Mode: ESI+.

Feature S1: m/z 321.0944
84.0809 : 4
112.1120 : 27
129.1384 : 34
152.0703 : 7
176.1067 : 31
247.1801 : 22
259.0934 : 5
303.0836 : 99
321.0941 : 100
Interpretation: Ion formula probably C14H18NaO7+. A better scan would help confirm this. Eluted at 2.9 min.

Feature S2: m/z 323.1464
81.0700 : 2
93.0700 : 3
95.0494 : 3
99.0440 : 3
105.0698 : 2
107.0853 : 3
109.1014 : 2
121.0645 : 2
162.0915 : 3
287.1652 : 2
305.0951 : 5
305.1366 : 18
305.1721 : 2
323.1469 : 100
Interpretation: Losses from the precursor: H2O to 305.1366. By mass alone: 121.0645 C8H9O+, 109.1014 C8H13+, 107.0853 C8H11+, 105.0698 C8H9+, 99.0440 C5H7O2+, 95.0494 C6H7O+, 93.0700 C7H9+, 81.0700 C6H9+. Formula: undetermined. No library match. Eluted at 2.9 min.

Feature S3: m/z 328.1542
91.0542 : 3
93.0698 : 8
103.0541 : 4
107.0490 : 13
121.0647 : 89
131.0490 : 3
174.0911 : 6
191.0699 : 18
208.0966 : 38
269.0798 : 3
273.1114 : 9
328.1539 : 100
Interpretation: Tentatively COc1cc(C=CC=NCCc2ccc(O)cc2)cc(OC)c1O (C19H21NO4, [M+H]+). Eluted at 3.0 min.
Peaks: 93.0698 = C7H9+ | 107.0490 = C7H7O+ | 121.0647 = C8H9O+ | 174.0911 = C11H12NO+ | 191.0699 = C11H11O3+ | 208.0966 = C11H14NO3+ | 273.1114 = C16H17O4+ | 328.1539 = precursor
Chance of each structure for C19H21NO4 [M+H]+: COc1cc(C=CC=NCCc2ccc(O)cc2)cc(OC)c1O: 0.54 | none of these: 0.46

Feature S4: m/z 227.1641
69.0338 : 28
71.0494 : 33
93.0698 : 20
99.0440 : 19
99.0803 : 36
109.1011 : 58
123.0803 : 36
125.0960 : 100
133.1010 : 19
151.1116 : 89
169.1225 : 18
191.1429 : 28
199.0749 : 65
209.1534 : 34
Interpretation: C13H23O3+; most likely C13H22O3 as [M+H]+. No structure assigned. Eluted at 3.0 min.
Peaks: 69.0338 = C4H5O+ | 71.0494 = C4H7O+ | 93.0698 = C7H9+ | 99.0440 = C5H7O2+ | 99.0803 = C6H11O+ | 109.1011 = C8H13+ | 123.0803 = C8H11O+ | 125.0960 = C8H13O+ | 151.1116 = C10H15O+ | 169.1225 = C10H17O2+ | 191.1429 = C13H19O+ | 209.1534 = C13H21O2+
Chance of each structure for C13H22O3 [M+H]+: 6,6-dimethyl-2,5,10-undecanetrione, CC(=O)CCCC(C)(C)C(=O)CCC(C)=O: 0.19 | none of these: 0.81

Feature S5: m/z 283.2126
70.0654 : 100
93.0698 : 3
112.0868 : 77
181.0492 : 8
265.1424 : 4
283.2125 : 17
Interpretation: By mass alone: 112.0868 C5H10N3+, 70.0654 C4H8N+. Formula candidates: C14H27N4O2+ 0.33. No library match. Eluted at 3.1 min.

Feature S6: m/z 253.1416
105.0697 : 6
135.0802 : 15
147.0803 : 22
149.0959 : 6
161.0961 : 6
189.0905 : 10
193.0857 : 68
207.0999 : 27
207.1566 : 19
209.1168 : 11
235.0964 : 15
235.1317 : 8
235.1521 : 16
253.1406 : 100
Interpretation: Losses from the precursor: H2O to 235.1317, C2H6O to 207.0999. By mass alone: 149.0959 C10H13O+, 135.0802 C9H11O+, 105.0697 C8H9+. Formula: undetermined. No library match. Eluted at 3.1 min.

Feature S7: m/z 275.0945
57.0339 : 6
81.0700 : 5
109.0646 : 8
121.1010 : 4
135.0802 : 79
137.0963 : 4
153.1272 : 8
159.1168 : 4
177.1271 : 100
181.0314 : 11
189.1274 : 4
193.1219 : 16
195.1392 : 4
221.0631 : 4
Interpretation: Ion formula probably C12H19O5S+. Eluted at 3.2 min.
Peaks: 57.0339 = C3H5O+ | 81.0700 = C6H9+ | 109.0646 = C7H9O+ | 135.0802 = C9H11O+ | 153.1272 = C10H17O+ | 177.1271 = C12H17O+ | 181.0314 = C9H9O2S+ | 193.1219 = C12H17O2+

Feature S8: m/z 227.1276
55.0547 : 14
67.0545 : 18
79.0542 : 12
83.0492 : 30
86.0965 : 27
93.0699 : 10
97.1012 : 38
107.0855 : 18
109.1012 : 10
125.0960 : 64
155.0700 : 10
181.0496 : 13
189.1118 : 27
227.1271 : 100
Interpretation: By mass alone: 155.0700 C8H11O3+, 125.0960 C8H13O+, 109.1012 C8H13+, 107.0855 C8H11+, 97.1012 C7H13+, 93.0699 C7H9+, 86.0965 C5H12N+, 83.0492 C5H7O+, 79.0542 C6H7+, 67.0545 C5H7+. Formula: undetermined. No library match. Eluted at 3.2 min.

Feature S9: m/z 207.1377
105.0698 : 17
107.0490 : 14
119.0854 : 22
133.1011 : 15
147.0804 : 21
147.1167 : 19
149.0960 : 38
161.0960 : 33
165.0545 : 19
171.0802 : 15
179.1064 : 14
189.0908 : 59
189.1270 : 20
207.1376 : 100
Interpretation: Ion formula C13H19O2+; adduct and structure open. Eluted at 3.2 min.
Peaks: 105.0698 = C8H9+ | 107.0490 = C7H7O+ | 119.0854 = C9H11+ | 147.0804 = C10H11O+ | 147.1167 = C11H15+ | 149.0960 = C10H13O+ | 161.0960 = C11H13O+ | 179.1064 = C11H15O2+ | 189.1270 = C13H17O+ | 207.1376 = precursor

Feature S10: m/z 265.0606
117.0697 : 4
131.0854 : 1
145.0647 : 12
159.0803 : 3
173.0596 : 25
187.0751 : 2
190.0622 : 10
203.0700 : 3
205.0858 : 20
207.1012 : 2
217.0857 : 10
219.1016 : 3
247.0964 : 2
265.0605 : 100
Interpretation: By mass alone: 131.0854 C10H11+, 117.0697 C9H9+. Formula: undetermined. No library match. Eluted at 3.2 min.

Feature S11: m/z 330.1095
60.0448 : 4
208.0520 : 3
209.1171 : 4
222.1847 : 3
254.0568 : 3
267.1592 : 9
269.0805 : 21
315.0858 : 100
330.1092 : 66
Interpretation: Reads as metal adduct ion. Eluted at 3.2 min.

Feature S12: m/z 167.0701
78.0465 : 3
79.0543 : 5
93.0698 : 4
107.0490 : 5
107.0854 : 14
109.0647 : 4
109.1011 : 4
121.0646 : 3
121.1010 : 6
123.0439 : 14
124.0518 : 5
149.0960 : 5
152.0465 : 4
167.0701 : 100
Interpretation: C9H11O3+; most likely C9H10O3 as [M+H]+. No structure assigned. Eluted at 3.2 min.
Peaks: 78.0465 = C6H6+• | 79.0543 = C6H7+ | 93.0698 = C7H9+ | 107.0490 = C7H7O+ | 109.0647 = C7H9O+ | 121.0646 = C8H9O+ | 123.0439 = C7H7O2+ | 124.0518 = C7H8O2+• | 152.0465 = C8H8O3+• | 167.0701 = precursor
Chance of each structure: 3,4-Dimethoxybenzaldehyde, COc1ccc(C=O)cc1OC as [M+H]+: 0.09 | COc1cc(CO)cc(OC)c1O as [M+H-H2O]+: 0.05 | none of these: 0.86

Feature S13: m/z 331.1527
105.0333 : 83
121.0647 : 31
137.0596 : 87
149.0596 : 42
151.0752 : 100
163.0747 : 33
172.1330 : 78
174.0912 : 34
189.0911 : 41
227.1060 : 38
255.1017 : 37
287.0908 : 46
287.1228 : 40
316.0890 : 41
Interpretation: By mass alone: 172.1330 C9H18NO2+, 151.0752 C9H11O2+, 137.0596 C8H9O2+, 121.0647 C8H9O+. Formula: undetermined. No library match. Eluted at 3.3 min.

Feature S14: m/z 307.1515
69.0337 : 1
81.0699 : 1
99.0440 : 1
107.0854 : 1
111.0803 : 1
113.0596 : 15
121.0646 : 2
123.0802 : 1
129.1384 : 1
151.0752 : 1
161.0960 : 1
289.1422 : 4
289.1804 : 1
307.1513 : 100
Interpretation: Ion formula probably C15H24NaO5+. Eluted at 3.3 min.
Peaks: 69.0337 = C4H5O+ | 81.0699 = C6H9+ | 99.0440 = C5H7O2+ | 107.0854 = C8H11+ | 111.0803 = C7H11O+ | 113.0596 = C6H9O2+ | 121.0646 = C8H9O+ | 123.0802 = C8H11O+ | 151.0752 = C9H11O2+ | 161.0960 = C11H13O+ | 307.1513 = precursor

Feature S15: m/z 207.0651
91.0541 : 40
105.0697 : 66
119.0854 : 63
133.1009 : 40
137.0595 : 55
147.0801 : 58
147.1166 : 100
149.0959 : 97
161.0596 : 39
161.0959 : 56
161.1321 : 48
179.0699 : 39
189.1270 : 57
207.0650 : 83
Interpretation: Ion formula probably C11H11O4+. Eluted at 3.3 min.
Peaks: 91.0541 = C7H7+ | 105.0697 = C8H9+ | 119.0854 = C9H11+ | 137.0595 = C8H9O2+ | 161.0596 = C10H9O2+ | 179.0699 = C10H11O3+ | 207.0650 = precursor

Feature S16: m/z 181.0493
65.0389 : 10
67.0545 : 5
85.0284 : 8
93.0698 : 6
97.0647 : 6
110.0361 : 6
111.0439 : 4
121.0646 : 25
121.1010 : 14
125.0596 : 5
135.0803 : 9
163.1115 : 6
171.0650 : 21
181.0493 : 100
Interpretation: Tentatively Syringic acid, COc1cc(C(=O)O)cc(OC)c1O (C9H10O5, [M+H-H2O]+). Eluted at 3.3 min.
Peaks: 65.0389 = C5H5+ | 67.0545 = C5H7+ | 85.0284 = C4H5O2+ | 93.0698 = C7H9+ | 97.0647 = C6H9O+ | 110.0361 = C6H6O2+• | 111.0439 = C6H7O2+ | 125.0596 = C7H9O2+ | 181.0493 = precursor
Chance of each structure for C9H10O5 [M+H-H2O]+: Syringic acid, COc1cc(C(=O)O)cc(OC)c1O: 0.55 | 3-Hydroxy-4,5-dimethoxybenzoic acid, COc1cc(C(=O)O)cc(O)c1OC: 0.05 | none of these: 0.40

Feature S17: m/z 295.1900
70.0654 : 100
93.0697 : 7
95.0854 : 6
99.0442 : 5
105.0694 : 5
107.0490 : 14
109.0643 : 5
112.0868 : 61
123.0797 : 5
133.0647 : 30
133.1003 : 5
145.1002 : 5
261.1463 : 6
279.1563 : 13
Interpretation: By mass alone: 112.0868 C5H10N3+, 107.0490 C7H7O+, 105.0694 C8H9+, 99.0442 C5H7O2+, 95.0854 C7H11+, 93.0697 C7H9+, 70.0654 C4H8N+. Formula: undetermined. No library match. Eluted at 3.4 min.

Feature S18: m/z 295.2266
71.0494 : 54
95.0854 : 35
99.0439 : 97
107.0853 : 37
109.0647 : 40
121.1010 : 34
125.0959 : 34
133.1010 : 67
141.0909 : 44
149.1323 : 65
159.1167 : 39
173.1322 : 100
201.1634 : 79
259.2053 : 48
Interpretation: C18H31O3+; most likely C18H30O3 as [M+H]+. No structure assigned. Eluted at 3.4 min.
Peaks: 71.0494 = C4H7O+ | 95.0854 = C7H11+ | 99.0439 = C5H7O2+ | 107.0853 = C8H11+ | 109.0647 = C7H9O+ | 125.0959 = C8H13O+ | 141.0909 = C8H13O2+ | 149.1323 = C11H17+ | 159.1167 = C12H15+ | 201.1634 = C15H21+ | 259.2053 = C18H27O+

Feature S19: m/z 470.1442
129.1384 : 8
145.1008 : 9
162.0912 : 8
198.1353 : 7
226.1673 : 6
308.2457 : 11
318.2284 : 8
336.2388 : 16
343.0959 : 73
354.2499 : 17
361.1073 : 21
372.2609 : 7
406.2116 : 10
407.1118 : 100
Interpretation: Ion formula probably C24H24NO9+. Another ion of the same compound would help confirm this. Eluted at 3.4 min.
Peaks: 145.1008 = C11H13+ | 162.0912 = C10H12NO+ | 343.0959 = C22H15O4+ | 361.1073 = C22H17O5+ | 407.1118 = C23H19O7+

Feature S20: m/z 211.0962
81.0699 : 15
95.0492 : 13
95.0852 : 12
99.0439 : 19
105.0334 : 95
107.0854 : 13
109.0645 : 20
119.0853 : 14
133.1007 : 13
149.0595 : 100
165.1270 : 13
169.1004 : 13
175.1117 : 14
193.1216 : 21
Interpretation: Tentatively 2-(2-Hydroxyethoxy)ethyl benzoate, O=C(OCCOCCO)c1ccccc1 (C11H14O4, [M+H]+). Eluted at 3.4 min.
Peaks: 81.0699 = C6H9+ | 95.0492 = C6H7O+ | 95.0852 = C7H11+ | 99.0439 = C5H7O2+ | 105.0334 = C7H5O+ | 107.0854 = C8H11+ | 109.0645 = C7H9O+ | 119.0853 = C9H11+ | 149.0595 = C9H9O2+
Chance of each structure for C11H14O4 [M+H]+: 2-(2-Hydroxyethoxy)ethyl benzoate, O=C(OCCOCCO)c1ccccc1: 0.54 | none of these: 0.46

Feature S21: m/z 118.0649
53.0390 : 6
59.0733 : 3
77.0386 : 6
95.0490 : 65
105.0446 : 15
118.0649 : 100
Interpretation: Ion formula probably C8H8N+. Eluted at 3.4 min.

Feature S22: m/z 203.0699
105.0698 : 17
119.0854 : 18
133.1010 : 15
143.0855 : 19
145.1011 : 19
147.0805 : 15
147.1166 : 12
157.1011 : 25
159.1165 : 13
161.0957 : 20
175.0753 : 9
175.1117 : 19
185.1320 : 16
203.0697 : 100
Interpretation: Ion formula probably C12H11O3+. Eluted at 3.5 min.

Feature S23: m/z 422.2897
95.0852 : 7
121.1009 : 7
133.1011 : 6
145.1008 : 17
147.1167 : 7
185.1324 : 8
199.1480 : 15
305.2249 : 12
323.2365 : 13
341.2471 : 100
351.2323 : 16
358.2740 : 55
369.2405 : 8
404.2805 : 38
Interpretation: C24H40NO5+; most likely C24H39NO5 as [M+H]+. No structure assigned. Eluted at 3.5 min.
Peaks: 95.0852 = C7H11+ | 145.1008 = C11H13+ | 147.1167 = C11H15+ | 185.1324 = C14H17+ | 199.1480 = C15H19+ | 323.2365 = C23H31O+ | 341.2471 = C23H33O2+ | 351.2323 = C24H31O2+ | 358.2740 = C23H36NO2+
Chance of each structure for C24H39NO5 [M+H]+: CC(CCC(=O)O)C1CCC2C3C(O)CC4CC(O)CCC4(C)C3CC(=O)NC12C: 0.12 | CC(CCC(=O)O)C1CCC2C3C(O)CC4CC(N)CCC4(C(=O)O)C3CCC12C (in silico): 0.06 | none of these: 0.82

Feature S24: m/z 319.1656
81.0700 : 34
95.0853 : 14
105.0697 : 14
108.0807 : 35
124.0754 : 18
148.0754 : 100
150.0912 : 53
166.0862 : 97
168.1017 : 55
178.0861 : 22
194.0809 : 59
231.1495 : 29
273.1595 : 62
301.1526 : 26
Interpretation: C17H23N2O4+; most likely C17H22N2O4 as [M+H]+. No structure assigned. Eluted at 3.6 min.
Peaks: 81.0700 = C6H9+ | 95.0853 = C7H11+ | 105.0697 = C8H9+ | 108.0807 = C7H10N+ | 124.0754 = C7H10NO+ | 148.0754 = C9H10NO+ | 150.0912 = C9H12NO+ | 166.0862 = C9H12NO2+ | 168.1017 = C9H14NO2+ | 178.0861 = C10H12NO2+ | 194.0809 = C10H12NO3+ | 231.1495 = C14H19N2O+ | 273.1595 = C16H21N2O2+

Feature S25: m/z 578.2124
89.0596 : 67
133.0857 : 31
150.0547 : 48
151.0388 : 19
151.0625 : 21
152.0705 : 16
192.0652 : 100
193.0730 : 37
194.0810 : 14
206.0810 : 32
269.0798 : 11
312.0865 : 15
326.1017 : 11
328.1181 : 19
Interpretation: [M+H]+ of C30H31N3O9; a weak lead is CC(=O)NCCc1ccc2c(c1)OC(c1ccc3c(c1)OC(NC(C)=O)C(c1ccc(O)c(O)c1)O3)C(NC(C)=O)O2 or something close to it. Eluted at 3.7 min.
Peaks: 89.0596 = C4H9O2+ | 150.0547 = C8H8NO2+ | 151.0388 = C8H7O3+ | 151.0625 = C8H9NO2+• | 152.0705 = C8H10NO2+ | 192.0652 = C10H10NO3+ | 193.0730 = C10H11NO3+• | 194.0810 = C10H12NO3+ | 206.0810 = C11H12NO3+ | 269.0798 = C16H13O4+ | 312.0865 = C17H14NO5+ | 326.1017 = C18H16NO5+ | 328.1181 = C18H18NO5+
Chance of each structure for C30H31N3O9 [M+H]+: CC(=O)NCCc1ccc2c(c1)OC(NC(C)=O)C(c1ccc3c(c1)OC(NC(C)=O)C(c1ccc(O)c(O)c1)O3)O2: 0.11 | CC(=O)NCCc1ccc2c(c1)OC(c1ccc3c(c1)OC(NC(C)=O)C(c1ccc(O)c(O)c1)O3)C(NC(C)=O)O2: 0.11 | CC(=O)NCCc1ccc2c(c1)OC(c1ccc3c(c1)OC(c1ccc(O)c(O)c1)C(NC(C)=O)O3)C(NC(C)=O)O2: 0.11 | CC(=O)NCCc1ccc2c(c1)OC(NC(C)=O)C(c1ccc3c(c1)OC(c1ccc(O)c(O)c1)C(NC(C)=O)O3)O2: 0.10 | none of these: 0.57

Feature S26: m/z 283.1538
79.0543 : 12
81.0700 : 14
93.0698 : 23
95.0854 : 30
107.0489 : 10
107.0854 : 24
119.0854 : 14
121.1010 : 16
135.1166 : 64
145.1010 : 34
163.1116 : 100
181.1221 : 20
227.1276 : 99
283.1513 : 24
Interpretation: C15H23O5+; most likely C15H22O5 as [M+H]+. No structure assigned. Eluted at 3.7 min.
Peaks: 79.0543 = C6H7+ | 81.0700 = C6H9+ | 93.0698 = C7H9+ | 95.0854 = C7H11+ | 107.0489 = C7H7O+ | 107.0854 = C8H11+ | 119.0854 = C9H11+ | 135.1166 = C10H15+ | 145.1010 = C11H13+ | 163.1116 = C11H15O+ | 181.1221 = C11H17O2+ | 227.1276 = C12H19O4+ | 283.1513 = precursor

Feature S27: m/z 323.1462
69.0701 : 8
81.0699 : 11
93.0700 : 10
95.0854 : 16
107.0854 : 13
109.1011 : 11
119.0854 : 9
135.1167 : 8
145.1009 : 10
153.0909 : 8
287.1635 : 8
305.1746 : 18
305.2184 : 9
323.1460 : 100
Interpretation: Ion formula probably C15H24NaO6+. Another ion of the same compound would help confirm this. Eluted at 3.7 min.
Peaks: 69.0701 = C5H9+ | 81.0699 = C6H9+ | 93.0700 = C7H9+ | 95.0854 = C7H11+ | 107.0854 = C8H11+ | 109.1011 = C8H13+ | 119.0854 = C9H11+ | 135.1167 = C10H15+ | 145.1009 = C11H13+ | 153.0909 = C9H13O2+ | 323.1460 = precursor

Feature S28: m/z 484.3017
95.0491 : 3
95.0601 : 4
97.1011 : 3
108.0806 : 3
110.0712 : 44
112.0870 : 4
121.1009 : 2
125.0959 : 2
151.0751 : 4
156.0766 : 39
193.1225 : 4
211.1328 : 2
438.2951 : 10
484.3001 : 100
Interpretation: C24H42N3O7+; most likely C24H41N3O7 as [M+H]+. No structure assigned. Eluted at 3.7 min.
Peaks: 95.0491 = C6H7O+ | 95.0601 = C5H7N2+ | 97.1011 = C7H13+ | 108.0806 = C7H10N+ | 110.0712 = C5H8N3+ | 112.0870 = C5H10N3+ | 125.0959 = C8H13O+ | 151.0751 = C9H11O2+ | 156.0766 = C6H10N3O2+ | 193.1225 = C12H17O2+ | 211.1328 = C12H19O3+ | 438.2951 = C23H40N3O5+ | 484.3001 = precursor
Chance of each structure for C24H41N3O7 [M+H]+: CC(CCCCCCCCCC(=O)NC(Cc1cnc[nH]1)C(=O)O)OC1OC(C)C(O)CC1O (in silico): 0.11 | none of these: 0.89

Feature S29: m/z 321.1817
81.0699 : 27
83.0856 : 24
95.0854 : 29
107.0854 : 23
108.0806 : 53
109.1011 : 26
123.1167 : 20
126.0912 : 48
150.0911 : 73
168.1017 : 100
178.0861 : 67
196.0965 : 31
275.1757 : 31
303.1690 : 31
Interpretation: Ion formula probably C17H25N2O4+. A better scan would help confirm this. Eluted at 3.7 min.
Peaks: 81.0699 = C6H9+ | 83.0856 = C6H11+ | 95.0854 = C7H11+ | 107.0854 = C8H11+ | 108.0806 = C7H10N+ | 109.1011 = C8H13+ | 123.1167 = C9H15+ | 126.0912 = C7H12NO+ | 150.0911 = C9H12NO+ | 168.1017 = C9H14NO2+ | 178.0861 = C10H12NO2+ | 196.0965 = C10H14NO3+ | 275.1757 = C16H23N2O2+

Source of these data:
Source given for the study: environmental samples
Instrument: Q Exactive
Study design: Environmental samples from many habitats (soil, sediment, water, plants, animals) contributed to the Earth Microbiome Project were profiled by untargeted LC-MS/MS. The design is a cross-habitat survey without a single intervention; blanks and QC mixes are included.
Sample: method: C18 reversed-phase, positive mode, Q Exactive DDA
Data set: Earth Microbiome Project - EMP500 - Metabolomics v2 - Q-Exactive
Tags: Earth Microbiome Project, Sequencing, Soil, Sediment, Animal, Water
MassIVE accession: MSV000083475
